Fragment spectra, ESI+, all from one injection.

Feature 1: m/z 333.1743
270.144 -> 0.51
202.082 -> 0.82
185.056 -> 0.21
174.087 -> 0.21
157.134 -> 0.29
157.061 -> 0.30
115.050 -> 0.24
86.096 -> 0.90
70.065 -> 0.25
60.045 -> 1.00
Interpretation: Tentatively Leu-Asn-Ser, CC(C)CC(N)C(=O)NC(CC(N)=O)C(=O)NC(CO)C(=O)O or a related isomer (C13H24N4O6, [M+H]+). tR 39 s.

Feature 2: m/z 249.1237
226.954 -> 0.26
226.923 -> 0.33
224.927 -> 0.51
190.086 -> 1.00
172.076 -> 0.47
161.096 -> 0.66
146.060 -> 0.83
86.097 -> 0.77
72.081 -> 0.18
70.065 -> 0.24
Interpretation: Best ion formula, uncertain: C13H17N2O3+. This scan alone may not settle the call. tR 91 s.
Chance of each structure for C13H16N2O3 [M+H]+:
2-amino-3-[2-(2-hydroxyethyl)-1H-indol-3-yl]propanoic acid, NC(Cc1c(CCO)[nH]c2ccccc12)C(=O)O: 0.12
something else: 0.88

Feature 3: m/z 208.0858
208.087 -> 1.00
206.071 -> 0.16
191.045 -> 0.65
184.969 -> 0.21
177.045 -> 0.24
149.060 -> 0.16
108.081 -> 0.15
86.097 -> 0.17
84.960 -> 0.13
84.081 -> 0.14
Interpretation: Losses from the precursor: CH5N to 177.045. Small ions: 86.097 C5H12N+, 84.081 C5H10N+. tR 43 s.

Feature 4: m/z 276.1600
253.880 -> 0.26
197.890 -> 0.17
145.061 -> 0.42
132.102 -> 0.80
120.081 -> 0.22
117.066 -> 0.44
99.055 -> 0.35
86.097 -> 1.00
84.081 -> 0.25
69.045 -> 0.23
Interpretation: Small ions: 99.055 C4H7N2O+, 86.097 C5H12N+, 84.081 C5H10N+. tR 39 s.

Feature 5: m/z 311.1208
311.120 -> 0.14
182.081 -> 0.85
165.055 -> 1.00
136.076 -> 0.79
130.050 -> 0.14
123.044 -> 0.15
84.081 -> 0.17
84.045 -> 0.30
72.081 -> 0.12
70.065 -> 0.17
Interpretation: Best ion formula, uncertain: C12H20N2NaO6+. Another ion of the same compound would help confirm this. tR 36 s.

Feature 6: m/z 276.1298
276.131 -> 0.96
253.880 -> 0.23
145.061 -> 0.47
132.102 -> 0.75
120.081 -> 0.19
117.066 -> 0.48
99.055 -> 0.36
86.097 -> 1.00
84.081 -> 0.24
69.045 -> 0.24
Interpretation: Small ions: 145.061 C5H9N2O3+, 117.066 C4H9N2O2+, 99.055 C4H7N2O+. Tentative formulas, best first: C9H18N5O5+ (77% of fragment height). tR 41 s.

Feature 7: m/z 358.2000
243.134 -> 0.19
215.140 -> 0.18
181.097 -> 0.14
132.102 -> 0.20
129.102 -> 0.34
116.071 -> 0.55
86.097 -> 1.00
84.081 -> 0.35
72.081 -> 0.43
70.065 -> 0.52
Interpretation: Small ions: 116.071 C5H10NO2+, 86.097 C5H12N+, 70.065 C4H8N+. tR 88 s.

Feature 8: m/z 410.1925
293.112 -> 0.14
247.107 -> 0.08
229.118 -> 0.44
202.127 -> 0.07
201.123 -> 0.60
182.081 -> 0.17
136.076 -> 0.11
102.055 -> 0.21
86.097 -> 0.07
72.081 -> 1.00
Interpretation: Fragments: 229.118 C10H17N2O4+, 201.123 C9H17N2O3+, 102.055 C4H8NO2+, 72.081 C4H10N+. Tentatively Glu-Val-Tyr, CC(C)C(NC(=O)C(N)CCC(=O)O)C(=O)NC(Cc1ccc(O)cc1)C(=O)O or a related isomer (C19H27N3O7, [M+H]+). tR 94 s.
Chance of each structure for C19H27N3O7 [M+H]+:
Val-Glu-Tyr, CC(C)C(N)C(=O)NC(CCC(=O)O)C(=O)NC(Cc1ccc(O)cc1)C(=O)O: 0.15
Glu-Val-Tyr, CC(C)C(NC(=O)C(N)CCC(=O)O)C(=O)NC(Cc1ccc(O)cc1)C(=O)O: 0.09
something else: 0.76

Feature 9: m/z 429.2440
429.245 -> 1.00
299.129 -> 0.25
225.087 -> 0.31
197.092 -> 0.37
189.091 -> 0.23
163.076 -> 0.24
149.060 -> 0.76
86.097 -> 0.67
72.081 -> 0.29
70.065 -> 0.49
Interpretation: Small ions: 86.097 C5H12N+, 72.081 C4H10N+, 70.065 C4H8N+. Tentative formulas, best first: C17H37N2O10+ (88% of fragment height). tR 80 s.

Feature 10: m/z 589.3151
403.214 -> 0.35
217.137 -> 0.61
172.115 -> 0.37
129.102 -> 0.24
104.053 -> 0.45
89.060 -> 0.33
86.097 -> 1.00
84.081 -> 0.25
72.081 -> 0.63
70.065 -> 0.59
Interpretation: Small ions: 86.097 C5H12N+, 72.081 C4H10N+, 70.065 C4H8N+. tR 135 s.

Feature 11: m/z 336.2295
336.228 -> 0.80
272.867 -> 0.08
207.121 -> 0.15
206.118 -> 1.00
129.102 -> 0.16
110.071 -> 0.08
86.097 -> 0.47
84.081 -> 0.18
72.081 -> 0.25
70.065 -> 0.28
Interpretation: Fragment formulas: 206.118 C12H16NO2+, 129.102 C6H13N2O+, 86.097 C5H12N+, 84.081 C5H10N+, 72.081 C4H10N+, 70.065 C4H8N+. Likely formula C18H29N3O3 ([M+H]+, ion C18H30N3O3+). tR 94 s.
Chance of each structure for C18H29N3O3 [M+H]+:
CC(=O)NCCCCNCCCNC(=O)CCc1ccc(O)cc1 (in silico): 0.15
CC(=O)NCCCNCCCCNC(=O)CCc1ccc(O)cc1 (in silico): 0.03
something else: 0.82

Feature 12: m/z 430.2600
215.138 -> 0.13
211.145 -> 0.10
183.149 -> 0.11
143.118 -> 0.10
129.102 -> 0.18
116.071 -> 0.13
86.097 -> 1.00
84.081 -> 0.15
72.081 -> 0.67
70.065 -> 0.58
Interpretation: Small ions: 86.097 C5H12N+, 72.081 C4H10N+, 70.065 C4H8N+. tR 112 s.

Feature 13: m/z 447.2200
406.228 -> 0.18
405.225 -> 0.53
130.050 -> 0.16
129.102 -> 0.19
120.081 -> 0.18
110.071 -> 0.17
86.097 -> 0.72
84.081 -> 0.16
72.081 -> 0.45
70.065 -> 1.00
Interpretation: Small ions: 86.097 C5H12N+, 72.081 C4H10N+, 70.065 C4H8N+. tR 131 s.

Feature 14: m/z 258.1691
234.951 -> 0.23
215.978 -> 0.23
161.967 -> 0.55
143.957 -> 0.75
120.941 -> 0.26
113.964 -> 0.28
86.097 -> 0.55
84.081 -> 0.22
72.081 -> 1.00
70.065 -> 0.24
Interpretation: Best ion formula, uncertain: C13H24NO4+. The call may need more than this one scan. Some main peaks are unassigned, so the spectrum may be mixed. tR 72 s.

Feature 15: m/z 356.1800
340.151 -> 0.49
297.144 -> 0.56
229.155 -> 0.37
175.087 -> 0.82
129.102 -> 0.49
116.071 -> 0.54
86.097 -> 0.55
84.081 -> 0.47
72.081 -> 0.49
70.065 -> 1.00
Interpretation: Best ion formula, uncertain: C16H26N3O6+. Another ion of the same compound would help confirm this. tR 100 s.

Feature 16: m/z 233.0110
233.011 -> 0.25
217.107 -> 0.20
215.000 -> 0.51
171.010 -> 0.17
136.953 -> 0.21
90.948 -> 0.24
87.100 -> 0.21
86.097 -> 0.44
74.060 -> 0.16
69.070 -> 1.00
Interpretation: Probably not a sample metabolite as such: iron adduct ion, FeC7H13O5+. tR 55 s.

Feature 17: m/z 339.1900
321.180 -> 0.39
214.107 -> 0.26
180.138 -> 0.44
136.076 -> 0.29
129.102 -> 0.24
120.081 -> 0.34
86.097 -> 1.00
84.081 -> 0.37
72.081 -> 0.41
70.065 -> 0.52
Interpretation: Losses from the precursor: H2O to 321.180. Best ion formula, uncertain: C17H27N2O5+. tR 127 s.

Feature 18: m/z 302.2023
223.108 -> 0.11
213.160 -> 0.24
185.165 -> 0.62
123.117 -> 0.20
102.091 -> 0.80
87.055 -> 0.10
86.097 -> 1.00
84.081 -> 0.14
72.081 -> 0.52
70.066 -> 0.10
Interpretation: Small ions: 86.097 C5H12N+, 84.081 C5H10N+, 72.081 C4H10N+. tR 54 s.

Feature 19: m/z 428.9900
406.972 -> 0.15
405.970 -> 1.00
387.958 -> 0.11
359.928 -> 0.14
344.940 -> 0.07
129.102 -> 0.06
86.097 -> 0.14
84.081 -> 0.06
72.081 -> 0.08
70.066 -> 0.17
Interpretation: Likely inorganic or metal-containing ion. tR 94 s.

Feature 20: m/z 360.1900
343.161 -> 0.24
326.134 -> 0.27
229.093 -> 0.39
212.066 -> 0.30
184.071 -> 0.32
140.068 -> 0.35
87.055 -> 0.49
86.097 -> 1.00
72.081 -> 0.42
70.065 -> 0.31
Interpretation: Small ions: 87.055 C3H7N2O+, 86.097 C5H12N+, 72.081 C4H10N+. Tentative formulas, best first: C19H26N3O4+ (79% of fragment height); C17H27N3NaO4+ (95% of fragment height). tR 37 s.

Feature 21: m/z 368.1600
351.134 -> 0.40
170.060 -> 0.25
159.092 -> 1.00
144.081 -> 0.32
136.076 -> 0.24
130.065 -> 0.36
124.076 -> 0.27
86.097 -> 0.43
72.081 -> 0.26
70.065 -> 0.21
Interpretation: Losses from the precursor: NH3 to 351.134. Peaks explained: 351.134 C20H19N2O4+, 159.092 C10H11N2+, 144.081 C10H10N+, 130.065 C9H8N+, 124.076 C7H10NO+, 86.097 C5H12N+. Likely Tryptophyltyrosine, NC(Cc1c[nH]c2ccccc12)C(=O)NC(Cc1ccc(O)cc1)C(=O)O or a close isomer (C20H21N3O4, [M+H]+). Class: Carboxylic acids and derivatives. tR 130 s.
Chance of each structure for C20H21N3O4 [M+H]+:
Tryptophyltyrosine, NC(Cc1c[nH]c2ccccc12)C(=O)NC(Cc1ccc(O)cc1)C(=O)O: 0.71
something else: 0.29

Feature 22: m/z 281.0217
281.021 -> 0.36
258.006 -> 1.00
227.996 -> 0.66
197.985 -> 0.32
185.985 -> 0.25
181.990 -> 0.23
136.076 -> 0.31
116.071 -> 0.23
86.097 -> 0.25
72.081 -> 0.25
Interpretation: Small ions: 72.081 C4H10N+. tR 50 s.

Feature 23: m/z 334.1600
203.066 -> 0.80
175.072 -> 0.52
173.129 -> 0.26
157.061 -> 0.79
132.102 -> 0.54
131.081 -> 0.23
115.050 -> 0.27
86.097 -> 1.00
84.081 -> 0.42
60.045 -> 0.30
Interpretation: Losses from the precursor: C8H13NO5 to 131.081. Assigned ions: 203.066 C7H11N2O5+, 157.061 C6H9N2O3+, 132.102 C6H14NO2+, 86.097 C5H12N+. Tentatively Ser-Asp-Leu, CC(C)CC(NC(=O)C(CC(=O)O)NC(=O)C(N)CO)C(=O)O or a related isomer (C13H23N3O7, [M+H]+). tR 49 s.
Chance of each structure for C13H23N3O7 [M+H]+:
Ser-Asp-Leu, CC(C)CC(NC(=O)C(CC(=O)O)NC(=O)C(N)CO)C(=O)O: 0.22
Ser-Asp-Ile, CCC(C)C(NC(=O)C(CC(=O)O)NC(=O)C(N)CO)C(=O)O: 0.08
something else: 0.70

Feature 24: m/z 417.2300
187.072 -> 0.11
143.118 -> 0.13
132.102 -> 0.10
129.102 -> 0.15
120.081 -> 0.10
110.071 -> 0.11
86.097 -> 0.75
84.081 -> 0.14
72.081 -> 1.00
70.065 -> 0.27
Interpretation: Small ions: 86.097 C5H12N+, 72.081 C4H10N+, 70.065 C4H8N+. tR 122 s.

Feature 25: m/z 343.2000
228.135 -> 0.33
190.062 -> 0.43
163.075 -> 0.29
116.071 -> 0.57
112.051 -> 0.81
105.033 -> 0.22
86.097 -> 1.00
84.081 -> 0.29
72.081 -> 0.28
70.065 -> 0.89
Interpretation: Assigned ions: 86.097 C5H12N+, 70.065 C4H8N+. Tentatively Leu-Asn-Pro, CC(C)CC(N)C(=O)NC(CC(N)=O)C(=O)N1CCCC1C(=O)O or a related isomer (C15H26N4O5, [M+H]+). tR 48 s.
Chance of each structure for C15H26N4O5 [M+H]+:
Leu-Asn-Pro, CC(C)CC(N)C(=O)NC(CC(N)=O)C(=O)N1CCCC1C(=O)O: 0.10
Ile-Asn-Pro, CCC(C)C(N)C(=O)NC(CC(N)=O)C(=O)N1CCCC1C(=O)O: 0.03
something else: 0.87

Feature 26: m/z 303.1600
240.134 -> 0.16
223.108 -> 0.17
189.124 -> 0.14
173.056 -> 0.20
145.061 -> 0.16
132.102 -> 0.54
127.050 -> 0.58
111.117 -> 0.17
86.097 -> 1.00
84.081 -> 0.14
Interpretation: Small ions: 111.117 C8H15+, 86.097 C5H12N+, 84.081 C5H10N+. tR 49 s.

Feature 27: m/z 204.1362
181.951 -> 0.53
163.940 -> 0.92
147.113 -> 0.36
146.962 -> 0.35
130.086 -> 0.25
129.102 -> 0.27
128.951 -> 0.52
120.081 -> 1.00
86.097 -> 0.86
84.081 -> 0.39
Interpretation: Peaks explained: 120.081 C8H10N+, 86.097 C5H12N+, 84.081 C5H10N+. Likely formula C13H17NO ([M+H]+, ion C13H18NO+). Some main peaks are unassigned, so the spectrum may be mixed. tR 52 s.

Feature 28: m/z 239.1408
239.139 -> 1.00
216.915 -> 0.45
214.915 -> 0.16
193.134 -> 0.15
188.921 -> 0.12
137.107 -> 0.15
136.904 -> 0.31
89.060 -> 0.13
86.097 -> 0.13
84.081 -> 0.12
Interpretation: Small ions: 137.107 C8H13N2+, 89.060 C4H9O2+, 86.097 C5H12N+. tR 50 s.

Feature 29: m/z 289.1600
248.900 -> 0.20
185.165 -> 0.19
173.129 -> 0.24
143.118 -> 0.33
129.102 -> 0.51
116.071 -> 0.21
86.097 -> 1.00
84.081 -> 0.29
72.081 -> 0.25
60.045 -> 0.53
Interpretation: Small ions: 86.097 C5H12N+, 84.081 C5H10N+, 60.045 C2H6NO+. tR 42 s.

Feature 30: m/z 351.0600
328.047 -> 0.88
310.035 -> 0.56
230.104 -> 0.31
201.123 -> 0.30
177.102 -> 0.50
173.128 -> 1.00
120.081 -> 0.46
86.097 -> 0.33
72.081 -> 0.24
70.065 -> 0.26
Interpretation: Small ions: 120.081 C8H10N+, 86.097 C5H12N+, 70.065 C4H8N+. tR 66 s.

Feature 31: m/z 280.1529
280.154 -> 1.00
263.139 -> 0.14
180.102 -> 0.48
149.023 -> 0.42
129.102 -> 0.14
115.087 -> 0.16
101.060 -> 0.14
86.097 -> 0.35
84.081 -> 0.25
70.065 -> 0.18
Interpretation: Small ions: 86.097 C5H12N+, 84.081 C5H10N+, 70.065 C4H8N+. Tentative formulas, best first: C15H22NO4+ (81% of fragment height). tR 117 s.

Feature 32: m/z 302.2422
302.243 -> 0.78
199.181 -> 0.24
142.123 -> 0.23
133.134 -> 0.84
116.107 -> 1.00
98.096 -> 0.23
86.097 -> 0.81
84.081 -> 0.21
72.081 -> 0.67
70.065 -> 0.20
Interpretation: Main product ions: 133.134 C6H17N2O+, 116.107 C6H14NO+, 86.097 C5H12N+. Likely formula C15H31N3O3 ([M+H]+, ion C15H32N3O3+). tR 91 s.

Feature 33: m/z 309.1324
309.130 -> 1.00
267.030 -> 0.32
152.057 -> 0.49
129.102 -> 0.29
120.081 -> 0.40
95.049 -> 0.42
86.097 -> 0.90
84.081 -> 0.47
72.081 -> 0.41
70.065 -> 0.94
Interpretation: Small ions: 86.097 C5H12N+, 84.081 C5H10N+, 70.065 C4H8N+. tR 133 s.

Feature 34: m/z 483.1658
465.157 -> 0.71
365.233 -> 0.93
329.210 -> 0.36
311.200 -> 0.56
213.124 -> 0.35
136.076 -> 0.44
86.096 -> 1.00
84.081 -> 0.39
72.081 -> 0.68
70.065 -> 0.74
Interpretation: Losses from the precursor: H2O to 465.157. Small ions: 86.096 C5H12N+, 72.081 C4H10N+, 70.065 C4H8N+. tR 129 s.

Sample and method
Source: Rattus norvegicus
Instrument: Q Exactive
Sample metadata: material: feces
Title: ONR RatStudy
